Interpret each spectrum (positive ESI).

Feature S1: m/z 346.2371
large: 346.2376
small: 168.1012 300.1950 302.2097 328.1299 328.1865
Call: Tentative composition C21H32NO3+. Retention time: 261 s.

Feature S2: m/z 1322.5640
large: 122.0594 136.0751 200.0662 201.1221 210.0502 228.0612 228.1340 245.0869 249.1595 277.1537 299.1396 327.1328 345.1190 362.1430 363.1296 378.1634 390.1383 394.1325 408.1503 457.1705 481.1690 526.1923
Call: By mass alone: 136.0751 C8H10NO+, 122.0594 C7H8NO+. Retention time: 263 s.

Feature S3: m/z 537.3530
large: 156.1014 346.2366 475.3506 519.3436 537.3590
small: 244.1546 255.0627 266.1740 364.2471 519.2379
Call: By mass alone: 156.1014 C8H14NO2+. Retention time: 274 s.

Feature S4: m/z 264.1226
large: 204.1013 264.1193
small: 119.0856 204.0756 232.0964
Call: Candidate ion formulas, none certain: C14H18NO4+ (84% of fragment height). Top candidate: [M+H]+ of C14H17NO4. Mass differences fit C2H4O2 to 204.1013. Retention time: 289 s.

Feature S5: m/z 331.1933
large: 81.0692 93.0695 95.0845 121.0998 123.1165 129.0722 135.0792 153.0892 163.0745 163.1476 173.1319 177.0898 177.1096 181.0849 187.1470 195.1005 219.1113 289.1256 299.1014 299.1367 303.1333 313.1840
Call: By mass alone: 173.1319 C13H17+, 163.1476 C12H19+, 123.1165 C9H15+, 95.0845 C7H11+, 93.0695 C7H9+, 81.0692 C6H9+. Retention time: 291 s.

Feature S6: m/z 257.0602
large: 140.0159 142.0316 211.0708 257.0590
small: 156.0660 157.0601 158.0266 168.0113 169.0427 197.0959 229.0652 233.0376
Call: Mass differences fit CO to 229.0652. By mass alone: 157.0601 C6H9N2O3+. Retention time: 316 s.

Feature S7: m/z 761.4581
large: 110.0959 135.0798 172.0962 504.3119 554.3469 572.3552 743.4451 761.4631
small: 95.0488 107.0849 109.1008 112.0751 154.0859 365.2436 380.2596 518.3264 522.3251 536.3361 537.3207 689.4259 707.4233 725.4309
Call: Mass differences fit H2O to 743.4451, 3 H2O to 707.4233. By mass alone: 172.0962 C8H14NO3+, 154.0859 C8H12NO2+, 135.0798 C9H11O+, 112.0751 C6H10NO+, 110.0959 C7H12N+, 109.1008 C8H13+. Retention time: 317 s.

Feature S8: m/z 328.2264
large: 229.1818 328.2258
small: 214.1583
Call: Tentative composition C21H30NO2+. Estimated probability 0.80. Retention time: 318 s.
Assigned peaks: 328.2258 = precursor; 229.1818 = C16H23N+•

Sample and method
MS platform: LTQ Orbitrap Elite
Method: positive mode DDA LC-MS/MS, LTQ Orbitrap Elite
Run type: standard
Dataset: Scripps Diel Pier Study 2022 DOM Positive Mode
Tags: DOM, Non-targeted LC-MS/MS, marine, diel
Accession: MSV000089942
